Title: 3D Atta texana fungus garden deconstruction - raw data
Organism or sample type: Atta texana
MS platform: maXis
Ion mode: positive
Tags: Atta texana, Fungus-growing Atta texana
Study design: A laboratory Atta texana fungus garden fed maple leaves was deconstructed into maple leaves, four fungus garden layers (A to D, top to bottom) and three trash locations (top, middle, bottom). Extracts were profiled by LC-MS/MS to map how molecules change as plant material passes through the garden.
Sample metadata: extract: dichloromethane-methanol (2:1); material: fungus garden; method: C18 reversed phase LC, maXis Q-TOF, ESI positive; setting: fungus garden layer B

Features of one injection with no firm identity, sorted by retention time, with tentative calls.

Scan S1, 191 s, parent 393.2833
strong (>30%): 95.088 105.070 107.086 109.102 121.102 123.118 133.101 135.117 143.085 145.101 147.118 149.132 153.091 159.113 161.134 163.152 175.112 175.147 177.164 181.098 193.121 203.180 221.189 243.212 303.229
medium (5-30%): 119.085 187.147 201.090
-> Low-mass fragments fit 159.113 C7H15N2O2+, 149.132 C11H17+, 145.101 C11H13+, 143.085 C11H11+, 135.117 C10H15+, 133.101 C10H13+, 107.086 C8H11+, 105.070 C8H9+. No confident formula. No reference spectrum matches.

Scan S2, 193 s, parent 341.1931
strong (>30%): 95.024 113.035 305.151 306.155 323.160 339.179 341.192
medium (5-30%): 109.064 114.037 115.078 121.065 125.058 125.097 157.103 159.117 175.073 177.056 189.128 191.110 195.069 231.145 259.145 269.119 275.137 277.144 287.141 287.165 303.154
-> Low-mass fragments fit 159.117 C12H15+, 125.097 C8H13O+, 121.065 C8H9O+, 113.035 C4H5N2O2+, 95.024 C4H3N2O+. No confident formula. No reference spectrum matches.

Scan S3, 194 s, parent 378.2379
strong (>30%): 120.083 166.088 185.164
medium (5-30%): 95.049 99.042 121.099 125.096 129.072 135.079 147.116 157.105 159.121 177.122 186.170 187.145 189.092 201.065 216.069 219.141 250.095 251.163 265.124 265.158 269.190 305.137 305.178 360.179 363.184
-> Likely formula C20H31N3O4 ([M+H]+, ion C20H32N3O4+).

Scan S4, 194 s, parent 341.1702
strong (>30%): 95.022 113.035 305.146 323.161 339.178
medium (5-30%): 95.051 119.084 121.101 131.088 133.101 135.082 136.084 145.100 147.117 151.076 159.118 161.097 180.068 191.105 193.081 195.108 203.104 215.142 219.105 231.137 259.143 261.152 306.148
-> Best ion formula, uncertain: C16H25N2O6+. This scan alone may not settle the call.

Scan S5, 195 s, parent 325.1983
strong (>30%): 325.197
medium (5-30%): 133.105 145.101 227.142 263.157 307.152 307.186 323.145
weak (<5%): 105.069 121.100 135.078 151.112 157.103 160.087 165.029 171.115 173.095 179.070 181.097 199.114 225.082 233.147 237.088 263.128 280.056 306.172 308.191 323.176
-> Best ion formula, uncertain: C16H30NaO5+. This scan alone may not settle the call.

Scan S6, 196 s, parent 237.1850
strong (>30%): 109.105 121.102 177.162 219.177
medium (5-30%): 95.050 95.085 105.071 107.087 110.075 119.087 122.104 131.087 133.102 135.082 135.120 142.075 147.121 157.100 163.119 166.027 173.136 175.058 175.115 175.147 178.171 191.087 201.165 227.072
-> The ion is C15H25O2+.

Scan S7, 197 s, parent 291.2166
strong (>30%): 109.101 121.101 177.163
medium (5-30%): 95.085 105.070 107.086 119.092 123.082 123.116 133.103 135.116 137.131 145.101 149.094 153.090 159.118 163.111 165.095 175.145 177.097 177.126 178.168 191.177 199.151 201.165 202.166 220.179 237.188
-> Best ion formula, uncertain: C15H31O5+. Another ion of the same compound would help confirm this. Confidence 0.71.
Assigned peaks: m/z 177.163 C13H21+ (C2H10O5 lost) | m/z 153.090 C9H13O2+ (C6H18O3 lost) | m/z 145.101 C11H13+ (C4H18O5 lost) | m/z 135.116 C10H15+ (C5H16O5 lost) | m/z 123.116 C9H15+ (C6H16O5 lost) | m/z 121.101 C9H13+ (C6H18O5 lost) | m/z 109.101 C8H13+ (C7H18O5 lost) | m/z 107.086 C8H11+ (C7H20O5 lost) | m/z 105.070 C8H9+ (C7H22O5 lost) | m/z 95.085 C7H11+ (C8H20O5 lost)

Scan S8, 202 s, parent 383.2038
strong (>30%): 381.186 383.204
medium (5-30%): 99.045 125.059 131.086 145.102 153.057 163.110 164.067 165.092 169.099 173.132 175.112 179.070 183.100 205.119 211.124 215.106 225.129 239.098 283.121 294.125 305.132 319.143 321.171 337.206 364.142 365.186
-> Low-mass fragments fit 173.132 C13H17+, 145.102 C11H13+, 131.086 C10H11+. No confident formula. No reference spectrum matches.

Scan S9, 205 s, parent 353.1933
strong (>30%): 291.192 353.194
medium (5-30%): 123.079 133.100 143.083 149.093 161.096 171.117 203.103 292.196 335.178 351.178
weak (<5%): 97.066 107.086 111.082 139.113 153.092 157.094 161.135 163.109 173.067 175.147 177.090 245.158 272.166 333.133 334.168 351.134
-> Best ion formula, uncertain: C17H30NaO6+. Confidence 0.82.
Assigned peaks: m/z 353.194 C17H30NaO6+ (precursor) | m/z 291.192 C16H28NaO3+ (CH2O3 lost) | m/z 177.090 C11H13O2+ (C6H17NaO4 lost) | m/z 171.117 C13H15+ (C4H15NaO6 lost) | m/z 161.096 C11H13O+ (C6H17NaO5 lost) | m/z 149.093 C8H14NaO+ | m/z 123.079 C6H12NaO+ | m/z 107.086 C8H11+ | m/z 97.066 C6H9O+

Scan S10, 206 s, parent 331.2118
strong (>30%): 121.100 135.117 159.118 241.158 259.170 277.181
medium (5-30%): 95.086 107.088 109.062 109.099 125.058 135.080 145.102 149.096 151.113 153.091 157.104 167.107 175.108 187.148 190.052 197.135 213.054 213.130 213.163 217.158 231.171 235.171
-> Best ion formula, uncertain: C17H31O6+. Another ion of the same compound would help confirm this.

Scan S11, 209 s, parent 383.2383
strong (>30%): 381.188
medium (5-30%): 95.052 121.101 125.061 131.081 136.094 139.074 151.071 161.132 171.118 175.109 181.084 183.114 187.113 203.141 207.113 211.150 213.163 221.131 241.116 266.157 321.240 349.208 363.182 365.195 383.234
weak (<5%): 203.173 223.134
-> Low-mass fragments fit 161.132 C12H17+, 131.081 C5H11N2O2+, 121.101 C9H13+. No confident formula. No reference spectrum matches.

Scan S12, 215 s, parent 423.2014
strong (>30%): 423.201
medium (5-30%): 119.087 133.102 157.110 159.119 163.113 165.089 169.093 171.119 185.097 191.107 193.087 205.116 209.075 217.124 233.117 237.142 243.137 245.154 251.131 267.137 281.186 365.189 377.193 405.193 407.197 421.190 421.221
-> The ion is C22H31O8+. This scan alone may not settle the call.

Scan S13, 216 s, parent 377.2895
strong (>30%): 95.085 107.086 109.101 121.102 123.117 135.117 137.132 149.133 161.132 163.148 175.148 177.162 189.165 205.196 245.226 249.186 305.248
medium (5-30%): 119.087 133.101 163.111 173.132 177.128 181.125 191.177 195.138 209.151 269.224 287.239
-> Best ion formula, uncertain: C20H41O6+. Another ion of the same compound would help confirm this. Confidence 0.84.
Assigned peaks: m/z 305.248 C20H33O2+ (H8O4 lost) | m/z 245.226 C18H29+ (C2H12O6 lost) | m/z 195.138 C12H19O2+ (C8H22O4 lost) | m/z 189.165 C14H21+ (C6H20O6 lost) | m/z 175.148 C13H19+ | m/z 173.132 C13H17+ | m/z 163.148 C12H19+ | m/z 161.132 C12H17+ | m/z 149.133 C11H17+ | m/z 137.132 C10H17+ | m/z 135.117 C10H15+ | m/z 133.101 C10H13+ | m/z 123.117 C9H15+ | m/z 109.101 C8H13+ | m/z 107.086 C8H11+ | m/z 95.085 C7H11+

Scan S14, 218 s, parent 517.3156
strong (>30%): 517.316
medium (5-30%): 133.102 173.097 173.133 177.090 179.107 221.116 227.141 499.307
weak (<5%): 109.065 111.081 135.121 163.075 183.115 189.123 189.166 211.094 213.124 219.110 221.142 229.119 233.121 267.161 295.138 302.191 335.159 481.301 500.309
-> The ion is C30H45O7+.

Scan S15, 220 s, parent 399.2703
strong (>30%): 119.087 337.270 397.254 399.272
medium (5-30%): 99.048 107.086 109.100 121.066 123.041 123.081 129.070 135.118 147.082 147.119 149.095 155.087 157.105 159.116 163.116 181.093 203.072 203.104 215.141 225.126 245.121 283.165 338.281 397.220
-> Best ion formula, uncertain: C20H40NaO6+. This scan alone may not settle the call.

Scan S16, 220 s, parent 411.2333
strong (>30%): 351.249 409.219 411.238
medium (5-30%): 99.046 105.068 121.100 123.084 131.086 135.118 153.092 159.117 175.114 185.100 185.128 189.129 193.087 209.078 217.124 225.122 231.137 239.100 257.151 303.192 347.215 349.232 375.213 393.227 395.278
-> Mass differences fit 2 H2O to 375.213. Low-mass fragments fit 159.117 C12H15+, 131.086 C10H11+, 121.100 C9H13+. No confident formula. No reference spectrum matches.

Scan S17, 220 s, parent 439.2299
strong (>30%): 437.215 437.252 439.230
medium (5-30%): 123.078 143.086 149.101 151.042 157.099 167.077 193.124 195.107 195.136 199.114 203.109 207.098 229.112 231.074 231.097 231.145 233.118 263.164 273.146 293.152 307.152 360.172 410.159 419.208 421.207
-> Best ion formula, uncertain: C21H36NaO8+. This scan alone may not settle the call.

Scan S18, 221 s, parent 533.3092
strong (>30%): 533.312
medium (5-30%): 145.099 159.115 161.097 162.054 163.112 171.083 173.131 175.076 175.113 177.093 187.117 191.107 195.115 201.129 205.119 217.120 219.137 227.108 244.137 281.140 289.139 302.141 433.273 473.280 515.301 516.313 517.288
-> Best ion formula, uncertain: C30H45O8+. This scan alone may not settle the call.

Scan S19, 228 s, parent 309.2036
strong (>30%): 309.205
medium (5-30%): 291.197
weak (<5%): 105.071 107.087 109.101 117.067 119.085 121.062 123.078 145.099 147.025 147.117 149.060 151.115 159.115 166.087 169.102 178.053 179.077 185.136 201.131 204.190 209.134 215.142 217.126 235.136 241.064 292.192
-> Low-mass fragments fit 109.101 C8H13+. No confident formula. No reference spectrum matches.
